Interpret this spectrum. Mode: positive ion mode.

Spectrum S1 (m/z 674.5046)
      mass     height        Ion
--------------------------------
    57.071      0.171    C4H9+
    59.050      1.000   C3H7O+
    87.081      0.111  C5H11O+
    89.060      0.370  C4H9O2+
    89.062      0.073
    96.050      0.063
   101.096      0.146  C6H13O+
   103.058      0.067
   103.075      0.150 C5H11O2+
   110.099      0.066
   115.112      0.080  C7H15O+
   145.122      0.088 C8H17O2+
   159.138      0.345 C9H19O2+
   192.807      0.076
   202.173      0.090
   288.740      0.070
   295.042      0.075
   316.266      0.064
   381.368      0.079
   386.217      0.079
   415.134      0.076
   635.452      0.080
Annotation: C33H72NO12+; most likely C33H68O12 as [M+NH4]+. No structure assigned. RT = 5.1 min

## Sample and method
Source: Homo sapiens
MS platform: Q Exactive
Study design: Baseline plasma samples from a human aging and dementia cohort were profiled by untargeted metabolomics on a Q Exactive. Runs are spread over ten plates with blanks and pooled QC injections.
Run details: material: blood plasma
Data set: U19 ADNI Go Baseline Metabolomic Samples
